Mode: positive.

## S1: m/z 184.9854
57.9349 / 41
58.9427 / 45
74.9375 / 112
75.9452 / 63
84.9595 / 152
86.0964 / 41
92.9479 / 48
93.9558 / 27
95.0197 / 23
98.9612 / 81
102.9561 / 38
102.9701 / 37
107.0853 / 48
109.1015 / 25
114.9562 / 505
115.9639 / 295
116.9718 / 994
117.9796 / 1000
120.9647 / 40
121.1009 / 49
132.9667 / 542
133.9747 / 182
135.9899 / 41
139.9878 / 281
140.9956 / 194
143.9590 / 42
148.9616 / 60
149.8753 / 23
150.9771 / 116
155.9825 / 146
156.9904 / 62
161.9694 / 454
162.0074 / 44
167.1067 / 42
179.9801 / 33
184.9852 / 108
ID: Likely inorganic or metal-containing ion. Confidence 0.80. Retention 11.7 min.

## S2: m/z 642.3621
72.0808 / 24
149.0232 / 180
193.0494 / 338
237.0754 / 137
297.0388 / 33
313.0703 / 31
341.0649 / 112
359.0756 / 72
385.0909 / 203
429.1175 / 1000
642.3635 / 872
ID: Ranked ion formulas (unconfirmed): C36H52NO9+ (100% of fragment height). If C36H52NO9+: peaks explained: 429.1175 C22H21O9+, 385.0909 C20H17O8+, 359.0756 C18H15O8+, 341.0649 C18H13O7+, 237.0754 C12H13O5+, 193.0494 C10H9O4+, 149.0232 C8H5O3+. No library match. Retention 11.8 min.

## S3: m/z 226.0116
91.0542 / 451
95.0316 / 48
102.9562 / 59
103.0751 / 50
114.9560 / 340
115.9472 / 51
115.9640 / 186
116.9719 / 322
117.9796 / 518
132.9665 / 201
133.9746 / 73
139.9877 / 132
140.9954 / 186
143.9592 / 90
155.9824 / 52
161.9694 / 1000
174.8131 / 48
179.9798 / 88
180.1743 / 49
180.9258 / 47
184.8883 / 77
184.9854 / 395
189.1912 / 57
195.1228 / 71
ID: Likely inorganic or metal-containing ion. Confidence 0.80. Retention 11.8 min.

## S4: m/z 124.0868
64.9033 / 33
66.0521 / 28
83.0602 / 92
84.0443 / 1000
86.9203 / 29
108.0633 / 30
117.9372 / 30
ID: Tentative composition C6H10N3+. This scan alone may not settle the call. Some main peaks are unassigned, so the spectrum may be mixed. Retention 11.8 min.

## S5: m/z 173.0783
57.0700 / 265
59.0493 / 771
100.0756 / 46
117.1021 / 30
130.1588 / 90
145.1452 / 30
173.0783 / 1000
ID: Tentative composition C6H14NaO4+. Confidence 0.87. Retention 11.8 min.
Annotated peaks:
57.0700: C4H9+
59.0493: C3H7O+
173.0783: precursor
Structure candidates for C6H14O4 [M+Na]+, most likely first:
Triethylene glycol, OCCOCCOCCO, p=0.35
not listed, p=0.65

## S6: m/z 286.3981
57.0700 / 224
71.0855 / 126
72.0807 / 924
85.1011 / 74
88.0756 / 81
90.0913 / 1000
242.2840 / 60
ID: Small ions: 85.1011 C6H13+, 72.0807 C4H10N+, 71.0855 C5H11+, 57.0700 C4H9+. Formula: undetermined. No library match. Retention 11.8 min.

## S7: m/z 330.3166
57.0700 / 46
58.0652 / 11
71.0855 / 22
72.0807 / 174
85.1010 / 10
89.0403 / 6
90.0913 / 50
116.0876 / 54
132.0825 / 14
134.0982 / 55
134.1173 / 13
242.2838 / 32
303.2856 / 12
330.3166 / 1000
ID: Small ions: 90.0913 C4H12NO+, 85.1010 C6H13+, 72.0807 C4H10N+, 71.0855 C5H11+, 58.0652 C3H8N+, 57.0700 C4H9+. Formula: undetermined. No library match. Retention 11.8 min.

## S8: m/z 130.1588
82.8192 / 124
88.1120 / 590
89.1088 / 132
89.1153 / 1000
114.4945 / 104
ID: Ion formula C8H20N+; adduct and structure open. Some main peaks are unassigned, so the spectrum may be mixed. Retention 11.9 min.

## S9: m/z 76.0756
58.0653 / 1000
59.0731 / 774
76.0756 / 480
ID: [M+H]+ of C3H9NO; a weak lead is Trimethylamine N-oxide, C[N+](C)(C)[O-] or something close to it. Class: Organonitrogen compounds. Confidence 0.52. Retention 11.9 min.
Annotated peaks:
58.0653: C3H8N+
76.0756: precursor
Structure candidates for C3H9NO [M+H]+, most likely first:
Trimethylamine N-oxide, C[N+](C)(C)[O-], p=0.48
N-methylethanamine oxide, CC[NH+](C)[O-], p=0.06
1-Amino-2-propanol, CC(O)CN, p=0.05
not listed, p=0.41

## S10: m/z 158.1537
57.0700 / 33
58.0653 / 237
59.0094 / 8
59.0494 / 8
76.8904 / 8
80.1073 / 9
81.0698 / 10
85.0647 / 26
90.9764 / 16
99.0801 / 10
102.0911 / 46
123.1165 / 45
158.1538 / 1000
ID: [M+H]+ of C9H19NO; a weak lead is 2,2,6,6-Tetramethyl-4-piperidinol, CC1(C)CC(O)CC(C)(C)N1 or something close to it. Confidence 0.52. Retention 11.9 min.
Annotated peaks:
57.0700: C4H9+
58.0653: C3H8N+
81.0698: C6H9+
85.0647: C5H9O+
99.0801: C6H11O+
102.0911: C5H12NO+
123.1165: C9H15+
158.1538: precursor
Structure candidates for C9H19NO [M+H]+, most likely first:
2,2,6,6-Tetramethyl-4-piperidinol, CC1(C)CC(O)CC(C)(C)N1, p=0.45
not listed, p=0.55

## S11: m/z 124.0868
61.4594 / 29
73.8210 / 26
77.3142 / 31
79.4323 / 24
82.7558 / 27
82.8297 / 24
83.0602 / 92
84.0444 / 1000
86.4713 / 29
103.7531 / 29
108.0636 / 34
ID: C6H10N3+; most likely C6H9N3 as [M+H]+. No structure assigned. Some main peaks are unassigned, so the spectrum may be mixed. Retention 12.0 min.

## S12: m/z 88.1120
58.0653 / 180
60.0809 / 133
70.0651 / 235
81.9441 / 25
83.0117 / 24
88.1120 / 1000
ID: C5H14N+; most likely C5H13N as [M+H]+. No structure assigned. Confidence 0.86. Retention 12.1 min.
Annotated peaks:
58.0653: C3H8N+
60.0809: C3H10N+
88.1120: precursor
Structure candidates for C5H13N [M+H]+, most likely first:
N-ethylpropan-1-amine, CCCNCC, p=0.12
N-ethylpropan-2-amine, CCNC(C)C, p=0.09
Isoamylamine, CC(C)CCN, p=0.06
Pentylamine, CCCCCN, p=0.05
N,N-dimethylpropan-1-amine, CCCN(C)C, p=0.04
not listed, p=0.64

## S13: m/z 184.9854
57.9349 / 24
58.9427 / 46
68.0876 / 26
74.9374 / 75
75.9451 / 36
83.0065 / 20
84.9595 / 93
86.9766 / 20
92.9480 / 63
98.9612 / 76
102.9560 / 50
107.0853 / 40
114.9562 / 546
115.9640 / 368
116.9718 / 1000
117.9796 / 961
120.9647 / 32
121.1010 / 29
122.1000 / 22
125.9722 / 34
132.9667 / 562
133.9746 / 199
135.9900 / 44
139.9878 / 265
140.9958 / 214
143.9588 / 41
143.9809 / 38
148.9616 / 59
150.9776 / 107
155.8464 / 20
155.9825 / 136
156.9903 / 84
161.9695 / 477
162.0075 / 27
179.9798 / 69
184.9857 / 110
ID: Likely inorganic or metal-containing ion. Confidence 0.80. Retention 12.1 min.

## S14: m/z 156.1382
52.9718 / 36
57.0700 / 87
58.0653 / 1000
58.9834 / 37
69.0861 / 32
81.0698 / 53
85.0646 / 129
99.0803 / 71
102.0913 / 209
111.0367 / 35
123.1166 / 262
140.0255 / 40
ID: Tentatively Triacetonamine, CC1(C)CC(=O)CC(C)(C)N1 (C9H17NO, [M+H]+). Confidence 0.65. Retention 12.1 min.
Annotated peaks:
57.0700: C4H9+
58.0653: C3H8N+
81.0698: C6H9+
85.0646: C5H9O+
99.0803: C6H11O+
102.0913: C5H12NO+
Structure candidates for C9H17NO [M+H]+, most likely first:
Triacetonamine, CC1(C)CC(=O)CC(C)(C)N1, p=0.65
not listed, p=0.35

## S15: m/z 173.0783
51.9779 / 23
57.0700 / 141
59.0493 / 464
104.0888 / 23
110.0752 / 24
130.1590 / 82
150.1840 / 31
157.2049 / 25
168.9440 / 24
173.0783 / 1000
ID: Tentative composition C6H14NaO4+. Confidence 0.87. Retention 12.1 min.
Annotated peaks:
57.0700: C4H9+
59.0493: C3H7O+
173.0783: precursor
Structure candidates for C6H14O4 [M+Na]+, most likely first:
Triethylene glycol, OCCOCCOCCO, p=0.35
not listed, p=0.65

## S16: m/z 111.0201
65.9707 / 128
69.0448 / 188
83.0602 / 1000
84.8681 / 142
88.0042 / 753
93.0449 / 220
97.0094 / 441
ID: Formula: undetermined. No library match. Retention 12.2 min.

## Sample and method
Organism: Komagataella phaffii
Mass spectrometer: Q Exactive HF
Method: reverse phase, positive mode, DDA, Q Exactive HF
Study: Komagataella phaffii metabolites RP ACN
MassIVE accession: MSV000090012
